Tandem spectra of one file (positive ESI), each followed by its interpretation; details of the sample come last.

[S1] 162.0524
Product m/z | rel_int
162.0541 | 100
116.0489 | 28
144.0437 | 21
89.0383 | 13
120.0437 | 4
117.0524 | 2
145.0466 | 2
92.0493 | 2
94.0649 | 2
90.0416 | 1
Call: Small ions: 94.0649 C6H8N+, 92.0493 C6H6N+. RT = 237 s

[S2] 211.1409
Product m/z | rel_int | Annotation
211.1431 | 100 | C11H19N2O2+ (precursor)
209.1271 | 34 | 
163.1217 | 21 | C10H15N2+ (CH4O2 lost)
191.1165 | 19 | 
86.0960 | 17 | C5H12N+
195.0907 | 17 | 
70.0649 | 16 | C4H8N+
122.0832 | 14 | 
98.0600 | 14 | C5H8NO+
154.0730 | 12 | 
183.1483 | 11 | C10H19N2O+ (CO lost)
138.1261 | 9 | C9H16N+ (C2H3NO2 lost)
121.0757 | 8 | C7H9N2+ (C4H10O2 lost)
123.0912 | 8 | C7H11N2+ (C4H8O2 lost)
167.0592 | 6 | 
149.1059 | 5 | C9H13N2+ (C2H6O2 lost)
140.1435 | 4 | C9H18N+ (C2HNO2 lost)
Call: C11H19N2O2+; most likely C11H18N2O2 as [M+H]+. No structure assigned. Likely class: Carboxylic acids and derivatives. Confidence 0.81. RT = 266 s.
Candidates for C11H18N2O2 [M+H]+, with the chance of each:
  0.23 Cyclo(proline-leucine), CC(C)CC1NC(=O)C2CCCN2C1=O
  0.77 not listed

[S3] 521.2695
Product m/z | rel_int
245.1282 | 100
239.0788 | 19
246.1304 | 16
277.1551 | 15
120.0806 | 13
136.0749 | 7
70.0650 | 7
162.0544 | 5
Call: Small ions: 120.0806 C8H10N+, 70.0650 C4H8N+. RT = 257 s

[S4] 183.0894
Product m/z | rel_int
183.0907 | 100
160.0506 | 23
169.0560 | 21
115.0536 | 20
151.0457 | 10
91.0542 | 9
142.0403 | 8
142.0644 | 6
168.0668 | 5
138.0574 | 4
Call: Best structure, with high confidence: Harman, Cc1nccc2c1[nH]c1ccccc12 (C12H10N2, [M+H]+). RT = 267 s

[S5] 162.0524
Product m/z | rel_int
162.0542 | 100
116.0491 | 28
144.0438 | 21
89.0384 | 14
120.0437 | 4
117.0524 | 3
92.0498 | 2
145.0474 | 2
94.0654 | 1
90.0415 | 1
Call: Small ions: 94.0654 C6H8N+, 92.0498 C6H6N+. RT = 269 s

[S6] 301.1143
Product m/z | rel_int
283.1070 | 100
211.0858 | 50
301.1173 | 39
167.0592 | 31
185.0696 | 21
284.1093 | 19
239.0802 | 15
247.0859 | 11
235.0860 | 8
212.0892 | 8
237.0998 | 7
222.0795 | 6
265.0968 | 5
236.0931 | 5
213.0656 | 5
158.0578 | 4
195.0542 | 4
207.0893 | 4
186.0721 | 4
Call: Probably not a sample metabolite as such: calcium adduct ion, CaC7H23N3O7+. Confidence 0.72. RT = 245 s

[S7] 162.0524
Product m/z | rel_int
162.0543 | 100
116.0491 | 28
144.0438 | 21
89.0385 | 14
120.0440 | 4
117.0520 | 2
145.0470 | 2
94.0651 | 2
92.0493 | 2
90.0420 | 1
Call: Small ions: 94.0651 C6H8N+, 92.0493 C6H6N+. RT = 255 s

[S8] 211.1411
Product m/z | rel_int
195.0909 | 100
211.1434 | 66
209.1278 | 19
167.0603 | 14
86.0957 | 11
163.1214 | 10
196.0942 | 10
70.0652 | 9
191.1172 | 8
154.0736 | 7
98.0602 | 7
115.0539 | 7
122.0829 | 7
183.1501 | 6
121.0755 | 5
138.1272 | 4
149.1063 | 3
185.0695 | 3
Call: C11H19N2O2+; most likely C11H18N2O2 as [M+H]+. No structure assigned. Much of the strong signal is not assigned to this ion. RT = 259 s

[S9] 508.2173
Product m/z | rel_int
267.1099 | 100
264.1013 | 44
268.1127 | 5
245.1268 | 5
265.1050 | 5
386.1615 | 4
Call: Formula candidates: C25H34NO10+ 0.26. RT = 255 s

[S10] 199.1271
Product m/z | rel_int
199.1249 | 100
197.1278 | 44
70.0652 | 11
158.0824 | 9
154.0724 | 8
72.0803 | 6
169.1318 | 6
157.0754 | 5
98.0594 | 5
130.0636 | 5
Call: Small ions: 72.0803 C4H10N+, 70.0652 C4H8N+. Commonly read as 70.0652 (proline immonium), though other structures fit. RT = 244 s

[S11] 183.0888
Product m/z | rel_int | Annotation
183.0910 | 100 | C12H11N2+ (precursor)
115.0539 | 23 | C9H7+ (C3H4N2 lost)
142.0647 | 5 | C10H8N+ (C2H3N lost)
168.0676 | 5 | 
160.0512 | 4 | 
169.0567 | 3 | 
116.0567 | 3 | 
142.0410 | 2 | 
151.0463 | 2 | 
91.0540 | 2 | C7H7+ (C5H4N2 lost)
167.0595 | 1 | C11H7N2+ (CH4 lost)
156.0797 | 1 | C11H10N+ (HCN lost)
129.0691 | 1 | C10H9+ (C2H2N2 lost)
154.0645 | 1 | 
138.0561 | 1 | 
140.0494 | 1 | 
Call: Tentatively Harman, Cc1nccc2c1[nH]c1ccccc12 or a related isomer (C12H10N2, [M+H]+). Confidence 0.56. RT = 249 s.
Candidates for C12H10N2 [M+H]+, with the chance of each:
  0.49 Harman, Cc1nccc2c1[nH]c1ccccc12
  0.03 Marinoquinoline A, Cc1nc2ccccc2c2cc[nH]c12
  0.48 not listed

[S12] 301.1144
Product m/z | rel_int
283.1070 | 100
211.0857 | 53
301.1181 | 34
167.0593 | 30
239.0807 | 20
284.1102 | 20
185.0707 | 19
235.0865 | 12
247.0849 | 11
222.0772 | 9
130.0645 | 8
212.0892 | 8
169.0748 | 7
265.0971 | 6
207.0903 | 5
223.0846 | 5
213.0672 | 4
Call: Probably not a sample metabolite as such: calcium adduct ion, CaC7H23N3O7+. Confidence 0.72. RT = 244 s

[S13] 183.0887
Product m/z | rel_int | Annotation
183.0907 | 100 | C12H11N2+ (precursor)
115.0537 | 22 | C9H7+ (C3H4N2 lost)
142.0642 | 6 | C10H8N+ (C2H3N lost)
168.0677 | 5 | 
116.0564 | 2 | 
160.0513 | 2 | 
169.0571 | 1 | 
167.0605 | 1 | C11H7N2+ (CH4 lost)
156.0797 | 1 | C11H10N+ (HCN lost)
129.0696 | 1 | C10H9+ (C2H2N2 lost)
142.0403 | 1 | 
151.0460 | 1 | 
91.0542 | 1 | C7H7+ (C5H4N2 lost)
143.0677 | 1 | 
Call: Tentatively Harman, Cc1nccc2c1[nH]c1ccccc12 or a related isomer (C12H10N2, [M+H]+). Confidence 0.55. RT = 250 s.
Candidates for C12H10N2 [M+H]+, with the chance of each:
  0.49 Harman, Cc1nccc2c1[nH]c1ccccc12
  0.03 Marinoquinoline A, Cc1nc2ccccc2c2cc[nH]c12
  0.48 not listed

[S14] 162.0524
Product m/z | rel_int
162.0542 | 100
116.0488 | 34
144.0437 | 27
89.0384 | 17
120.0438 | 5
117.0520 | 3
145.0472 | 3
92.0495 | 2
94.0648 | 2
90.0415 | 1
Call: Small ions: 92.0495 C6H6N+. RT = 268 s

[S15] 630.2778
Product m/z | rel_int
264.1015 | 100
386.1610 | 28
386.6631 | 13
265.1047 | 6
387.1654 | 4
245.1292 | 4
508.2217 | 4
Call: Best ion formula, uncertain: C25H45N5NaO10S+. This ion alone may not settle the call. Confidence 0.51. RT = 257 s

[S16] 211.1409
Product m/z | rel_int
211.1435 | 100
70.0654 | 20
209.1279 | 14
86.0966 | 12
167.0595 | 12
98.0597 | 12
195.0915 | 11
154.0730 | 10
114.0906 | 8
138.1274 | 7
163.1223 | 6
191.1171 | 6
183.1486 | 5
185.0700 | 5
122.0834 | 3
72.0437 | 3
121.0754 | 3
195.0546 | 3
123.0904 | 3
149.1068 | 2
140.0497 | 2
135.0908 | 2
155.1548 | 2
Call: Small ions: 155.1548 C9H19N2+, 86.0966 C5H12N+, 72.0437 C3H6NO+, 70.0654 C4H8N+. Commonly read as 86.0966 (leucine or isoleucine immonium), 70.0654 (proline immonium), though other structures fit. RT = 249 s

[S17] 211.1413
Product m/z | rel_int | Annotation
211.1432 | 100 | C11H19N2O2+ (precursor)
209.1271 | 27 | 
195.0905 | 23 | 
86.0961 | 21 | C5H12N+
70.0648 | 19 | C4H8N+
191.1170 | 18 | 
163.1226 | 18 | C10H15N2+ (CH4O2 lost)
98.0591 | 15 | C5H8NO+
122.0831 | 13 | 
154.0734 | 12 | 
183.1481 | 9 | C10H19N2O+ (CO lost)
121.0751 | 7 | C7H9N2+ (C4H10O2 lost)
123.0909 | 7 | C7H11N2+ (C4H8O2 lost)
167.0603 | 6 | 
149.1064 | 6 | C9H13N2+ (C2H6O2 lost)
138.1268 | 5 | C9H16N+ (C2H3NO2 lost)
114.0905 | 4 | C6H12NO+ (C5H7NO lost)
Call: Composition C11H19N2O2+; not identified further. Likely class: Carboxylic acids and derivatives. Confidence 0.96. RT = 264 s

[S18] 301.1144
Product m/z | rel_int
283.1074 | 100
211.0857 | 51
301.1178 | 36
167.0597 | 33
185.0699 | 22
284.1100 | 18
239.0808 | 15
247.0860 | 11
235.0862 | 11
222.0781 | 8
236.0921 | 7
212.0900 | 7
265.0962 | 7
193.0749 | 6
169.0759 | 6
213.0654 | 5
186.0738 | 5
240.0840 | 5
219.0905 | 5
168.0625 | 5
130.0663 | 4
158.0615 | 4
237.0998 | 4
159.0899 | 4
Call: Probably not a sample metabolite as such: calcium adduct ion, CaC7H23N3O7+. Confidence 0.72. RT = 243 s

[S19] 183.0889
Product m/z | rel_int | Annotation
183.0908 | 100 | C12H11N2+ (precursor)
115.0536 | 19 | C9H7+ (C3H4N2 lost)
142.0643 | 5 | C10H8N+ (C2H3N lost)
168.0679 | 5 | 
160.0505 | 4 | 
138.1267 | 4 | 
151.0449 | 2 | 
116.0550 | 2 | 
70.0655 | 2 | 
169.0570 | 2 | 
142.0397 | 2 | 
91.0538 | 1 | C7H7+ (C5H4N2 lost)
155.1540 | 1 | 
Call: Tentatively Harman, Cc1nccc2c1[nH]c1ccccc12 or a related isomer (C12H10N2, [M+H]+). Confidence 0.56. RT = 238 s.
Candidates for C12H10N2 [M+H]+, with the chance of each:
  0.49 Harman, Cc1nccc2c1[nH]c1ccccc12
  0.03 Marinoquinoline A, Cc1nc2ccccc2c2cc[nH]c12
  0.48 not listed

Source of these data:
Source: Burkholderia
Mass spectrometer: impact
Time: 48 h
Extract: ethyl acetate
Medium: LB
Title: Burkholderia trimethoprim LB
Tags: Burkholderia, Trimethoprim
Repository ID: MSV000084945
